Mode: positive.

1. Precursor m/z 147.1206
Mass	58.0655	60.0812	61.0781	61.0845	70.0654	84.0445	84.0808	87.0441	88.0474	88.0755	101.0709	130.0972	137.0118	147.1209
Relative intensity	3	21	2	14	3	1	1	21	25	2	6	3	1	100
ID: The ion is C7H16NO2+. The selected precursor is its M+1 isotope peak. RT 0.3 min.

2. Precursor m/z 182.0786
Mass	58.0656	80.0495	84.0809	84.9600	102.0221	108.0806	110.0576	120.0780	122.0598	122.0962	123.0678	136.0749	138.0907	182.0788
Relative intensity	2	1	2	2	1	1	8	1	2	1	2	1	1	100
annotation	C3H8N+	C5H6N+	C5H10N+ (C2H3NaO3 lost)	-	-	C7H10N+ (H3NaO3 lost)	C4H9NNaO+ (C3H4O2 lost)	C6H11NNa+ (CH2O3 lost)	C7H8NO+ (H5NaO2 lost)	-	C7H9NO+•	-	-	C7H13NNaO3+ (precursor)
ID: Ion C7H13NNaO3+, likely [M+Na]+ of C7H13NO3; structure open. Class: Carboxylic acids and derivatives. Confidence 0.88. RT 0.3 min.

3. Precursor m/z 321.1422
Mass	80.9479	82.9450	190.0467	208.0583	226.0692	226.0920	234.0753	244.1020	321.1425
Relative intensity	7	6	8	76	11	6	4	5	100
annotation	-	-	C8H9NNaO3+	C8H11NNaO4+	C8H13NNaO5+ (C6H9N lost)	-	C12H12NO4+ (C2H10NNaO lost)	-	C14H22N2NaO5+ (precursor)
ID: Best ion formula, uncertain: C14H22N2NaO5+. Another ion of the same compound would help confirm this. Confidence 0.56. RT 0.4 min.

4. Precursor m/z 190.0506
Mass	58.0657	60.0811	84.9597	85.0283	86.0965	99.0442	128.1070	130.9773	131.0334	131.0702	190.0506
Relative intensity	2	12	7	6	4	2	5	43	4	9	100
annotation	C3H8N+	C3H10N+	-	C4H5O2+	C5H12N+	C5H7O2+ (H6NNaOS lost)	-	C2H4NaO3S+ (C3H9N lost)	-	-	C5H13NNaO3S+ (precursor)
ID: Best ion formula, uncertain: C5H13NNaO3S+. This scan alone may not settle the call. Confidence 0.70. RT 0.4 min.
Possible structures for C5H13NO3S [M+Na]+ (probability): trimethyl(2-sulfoethyl)azanium, C[N+](C)(C)CCS(=O)(=O)[O-] 22%; trimethyl(2-sulfinooxyethyl)azanium, C[N+](C)(C)CCOS(=O)[O-] 4%; not listed 74%

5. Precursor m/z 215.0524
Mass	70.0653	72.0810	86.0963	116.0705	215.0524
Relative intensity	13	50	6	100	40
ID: Formula: undetermined. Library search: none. RT 0.5 min.

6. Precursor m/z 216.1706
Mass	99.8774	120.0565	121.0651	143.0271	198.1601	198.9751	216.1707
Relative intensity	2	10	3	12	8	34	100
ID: Best ion formula, uncertain: C10H22N3O2+. Another ion of the same compound would help confirm this. RT 0.6 min.

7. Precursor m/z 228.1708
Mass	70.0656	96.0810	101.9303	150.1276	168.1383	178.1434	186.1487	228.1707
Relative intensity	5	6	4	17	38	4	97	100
annotation	C4H8N+	C6H10N+	-	C10H16N+ (CH6N2O2 lost)	C10H18NO+ (CH4N2O lost)	-	C10H20NO2+ (CH2N2 lost)	C11H22N3O2+ (precursor)
ID: Best ion formula, uncertain: C11H22N3O2+. Confidence 0.80. RT 1.1 min.

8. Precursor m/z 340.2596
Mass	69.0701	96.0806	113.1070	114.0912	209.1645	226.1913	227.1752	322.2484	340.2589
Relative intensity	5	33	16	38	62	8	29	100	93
annotation	C5H9+	C6H10N+	C6H13N2+	C6H12NO+	C12H21N2O+	C12H24N3O+	C12H23N2O2+	C18H32N3O2+ (H2O lost)	C18H34N3O3+ (precursor)
ID: Likely O=C1CCCCCNC(=O)CCCCCNC(=O)CCCCCN1 (C18H33N3O3, [M+H]+). Class: Lactams. Confidence 0.75. RT 2.5 min.
Possible structures for C18H33N3O3 [M+H]+ (probability): O=C1CCCCCNC(=O)CCCCCNC(=O)CCCCCN1 75%; not listed 25%

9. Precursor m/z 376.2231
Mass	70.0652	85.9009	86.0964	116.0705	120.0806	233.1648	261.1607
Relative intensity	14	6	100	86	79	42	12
annotation	C4H8N+	-	C5H12N+	C5H10NO2+	C8H10N+	C14H21N2O+	-
ID: [M+H]+ of C20H29N3O4; a weak lead is Leu-Phe-Pro, CC(C)CC(N)C(=O)NC(Cc1ccccc1)C(=O)N1CCCC1C(=O)O or something close to it. Class: Carboxylic acids and derivatives. Confidence 0.52. RT 2.8 min.
Possible structures for C20H29N3O4 [M+H]+ (probability): Leu-Phe-Pro, CC(C)CC(N)C(=O)NC(Cc1ccccc1)C(=O)N1CCCC1C(=O)O 24%; Ile-Phe-Pro, CCC(C)C(N)C(=O)NC(Cc1ccccc1)C(=O)N1CCCC1C(=O)O 9%; Phe-Leu-Pro, CC(C)CC(NC(=O)C(N)Cc1ccccc1)C(=O)N1CCCC1C(=O)O 4%; Phe-Ile-Pro, CCC(C)C(NC(=O)C(N)Cc1ccccc1)C(=O)N1CCCC1C(=O)O 4%; not listed 59%

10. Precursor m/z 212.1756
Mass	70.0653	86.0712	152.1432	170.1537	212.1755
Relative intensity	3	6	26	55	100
annotation	C4H8N+	C3H8N3+	C10H18N+ (CH4N2O lost)	C10H20NO+ (CH2N2 lost)	C11H22N3O+ (precursor)
ID: Ion C11H22N3O+, likely [M+H]+ of C11H21N3O; structure open. Confidence 0.81. RT 3.2 min.

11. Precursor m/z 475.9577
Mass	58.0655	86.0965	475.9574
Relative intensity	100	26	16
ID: Fragments with one fitting formula: 86.0965 C5H12N+, 58.0655 C3H8N+. Possible markers: 86.0965 (leucine or isoleucine immonium). Formula: undetermined. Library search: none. RT 3.2 min.

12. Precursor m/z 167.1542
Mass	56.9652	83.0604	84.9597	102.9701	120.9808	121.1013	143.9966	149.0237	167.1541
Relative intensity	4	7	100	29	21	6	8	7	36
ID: Fragments with one fitting formula: 121.1013 C9H13+, 83.0604 C4H7N2+. Formula: undetermined. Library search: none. RT 3.4 min.

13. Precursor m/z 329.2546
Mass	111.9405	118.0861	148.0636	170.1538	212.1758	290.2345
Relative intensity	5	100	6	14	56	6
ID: Formula candidates: C16H33N4O3+ (75% of fragment height). Top candidate: [M+H]+ of C16H32N4O3. Assuming C16H33N4O3+: assigned ions: 212.1758 C11H22N3O+, 170.1538 C10H20NO+, 118.0861 C5H12NO2+. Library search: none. RT 3.4 min.

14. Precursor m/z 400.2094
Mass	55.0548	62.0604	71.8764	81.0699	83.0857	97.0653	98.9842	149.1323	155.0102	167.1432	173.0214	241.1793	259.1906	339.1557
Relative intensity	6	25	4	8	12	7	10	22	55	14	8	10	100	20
annotation	C4H7+	C2H8NO+	-	C6H9+	C6H11+	C6H9O+	H4O4P+	C11H17+	C3H8O5P+	C11H19O+	C3H10O6P+	C14H25O3+	C14H27O4+	C14H28O7P+ (C2H7NO lost)
ID: A weak lead: LPE 11:0;O, C16H34NO8P, [M+H]+. Confidence 0.66. RT 3.4 min.

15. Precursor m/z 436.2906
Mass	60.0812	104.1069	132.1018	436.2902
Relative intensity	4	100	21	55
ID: Fragments with one fitting formula: 132.1018 C6H14NO2+, 104.1069 C5H14NO+. Possible markers: 104.1069 (choline). Formula candidates: C21H42NO8+ (100% of fragment height); C22H46NO3S2+ (100% of fragment height). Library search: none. RT 3.6 min.

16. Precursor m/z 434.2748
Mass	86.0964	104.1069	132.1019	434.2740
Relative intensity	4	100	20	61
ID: Fragments with one fitting formula: 132.1019 C6H14NO2+, 104.1069 C5H14NO+. Possible markers: 104.1069 (choline). Formula candidates: C21H40NO8+ (65% of fragment height). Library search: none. RT 3.7 min.

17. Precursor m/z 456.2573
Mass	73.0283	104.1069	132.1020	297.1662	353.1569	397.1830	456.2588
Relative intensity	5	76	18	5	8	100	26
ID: Precursor loses C3H9N to 397.1830. Fragments with one fitting formula: 132.1020 C6H14NO2+, 104.1069 C5H14NO+, 73.0283 C3H5O2+. Possible markers: 104.1069 (choline). Formula: undetermined. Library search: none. RT 3.7 min.

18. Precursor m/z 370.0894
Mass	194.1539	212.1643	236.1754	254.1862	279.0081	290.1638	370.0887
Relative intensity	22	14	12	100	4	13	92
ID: Best ion formula, uncertain: C17H17NNaO7+. Another ion of the same compound would help confirm this. Much of the strong signal is not assigned to this ion. RT 3.9 min.

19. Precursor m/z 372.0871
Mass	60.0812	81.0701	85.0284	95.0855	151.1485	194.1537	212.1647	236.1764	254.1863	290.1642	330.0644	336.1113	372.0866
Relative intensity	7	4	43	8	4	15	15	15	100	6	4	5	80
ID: Fragments with one fitting formula: 95.0855 C7H11+, 85.0284 C4H5O2+, 60.0812 C3H10N+. Possible markers: 85.0284 (the acylcarnitine marker). Formula: undetermined. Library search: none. RT 3.9 min.

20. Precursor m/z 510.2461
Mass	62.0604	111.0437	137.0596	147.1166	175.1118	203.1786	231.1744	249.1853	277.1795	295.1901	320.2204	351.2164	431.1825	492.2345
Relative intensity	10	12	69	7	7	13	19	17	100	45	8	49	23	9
annotation	C2H8NO+	C6H7O2+	C8H9O2+	C11H15+	C12H15O+	C15H23+	C16H23O+	C16H25O2+	C17H25O3+	C17H27O4+	C17H31NNaO3+	C20H31O5+	-	C27H35NNaO6+ (H2O lost)
ID: Best ion formula, uncertain: C27H37NNaO7+. Another ion of the same compound would help confirm this. Confidence 0.60. RT 4.0 min.

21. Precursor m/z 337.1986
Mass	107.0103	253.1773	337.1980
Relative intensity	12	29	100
annotation	C4H4NaO2+	C13H26NaO3+ (C4H4O2 lost)	C17H30NaO5+ (precursor)
ID: Best ion formula, uncertain: C17H30NaO5+. This scan alone may not settle the call. Confidence 0.85. RT 4.1 min.

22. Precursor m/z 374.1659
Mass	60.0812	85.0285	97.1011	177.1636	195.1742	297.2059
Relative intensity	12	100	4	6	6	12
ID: Formula candidates: C13H28NO11+ (91% of fragment height). Assuming C13H28NO11+: assigned ions: 97.1011 C7H13+, 85.0285 C4H5O2+. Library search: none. RT 4.1 min.

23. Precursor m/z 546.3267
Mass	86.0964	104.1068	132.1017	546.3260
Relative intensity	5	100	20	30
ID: Fragments with one fitting formula: 132.1017 C6H14NO2+, 104.1068 C5H14NO+, 86.0964 C5H12N+. Possible markers: 104.1068 (choline). Formula candidates: C27H48NO10+ (91% of fragment height). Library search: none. RT 4.3 min.

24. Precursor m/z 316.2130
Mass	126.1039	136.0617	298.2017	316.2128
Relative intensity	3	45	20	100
annotation	-	C5H6N5+	C17H24N5+ (H2O lost)	C17H26N5O+ (precursor)
ID: Best ion formula, uncertain: C17H26N5O+. Confidence 0.66. RT 4.3 min.

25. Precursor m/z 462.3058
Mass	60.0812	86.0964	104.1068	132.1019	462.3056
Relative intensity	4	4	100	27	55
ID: Fragments with one fitting formula: 132.1019 C6H14NO2+, 104.1068 C5H14NO+. Possible markers: 104.1068 (choline). Formula candidates: C23H44NO8+ (93% of fragment height). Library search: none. RT 4.4 min.

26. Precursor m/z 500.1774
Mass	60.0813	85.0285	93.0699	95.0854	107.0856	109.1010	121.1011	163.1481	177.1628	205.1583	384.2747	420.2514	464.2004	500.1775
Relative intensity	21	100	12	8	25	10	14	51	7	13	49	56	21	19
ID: Precursor loses HCl to 464.2004. Fragments with one fitting formula: 163.1481 C12H19+, 121.1011 C9H13+, 109.1010 C8H13+, 107.0856 C8H11+, 95.0854 C7H11+, 93.0699 C7H9+, 85.0285 C4H5O2+. Possible markers: 85.0285 (the acylcarnitine marker). Formula: undetermined. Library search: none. RT 4.5 min.

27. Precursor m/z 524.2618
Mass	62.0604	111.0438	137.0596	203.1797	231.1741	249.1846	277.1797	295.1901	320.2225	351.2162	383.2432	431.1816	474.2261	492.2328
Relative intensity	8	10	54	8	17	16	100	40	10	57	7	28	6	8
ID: Fragments with one fitting formula: 137.0596 C8H9O2+, 111.0438 C6H7O2+, 62.0604 C2H8NO+. Formula candidates: C23H43NO10P+ (94% of fragment height). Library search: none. RT 4.6 min.

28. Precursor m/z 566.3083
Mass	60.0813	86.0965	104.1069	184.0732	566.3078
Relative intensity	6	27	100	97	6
annotation	C3H10N+	C5H12N+	C5H14NO+	C5H15NO4P+	C26H49NO10P+ (precursor)
ID: Best ion formula, uncertain: C26H49NO10P+. Confidence 0.63. RT 4.6 min.

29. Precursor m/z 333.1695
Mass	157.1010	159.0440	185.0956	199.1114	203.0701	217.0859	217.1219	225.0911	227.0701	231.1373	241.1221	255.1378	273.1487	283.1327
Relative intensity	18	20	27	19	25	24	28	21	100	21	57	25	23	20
annotation	C12H13+	C10H7O2+	C13H13O+	C14H15O+	C12H11O3+	C13H13O3+	C14H17O2+	-	-	C15H19O2+	C16H17O2+ (C3H8O3 lost)	C17H19O2+ (C2H6O3 lost)	C17H21O3+ (C2H4O2 lost)	C18H19O3+ (CH6O2 lost)
ID: The ion is C19H25O5+. Confidence 0.92. RT 4.6 min.

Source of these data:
Source given for the study: environmental samples
MS platform: Q Exactive
Method: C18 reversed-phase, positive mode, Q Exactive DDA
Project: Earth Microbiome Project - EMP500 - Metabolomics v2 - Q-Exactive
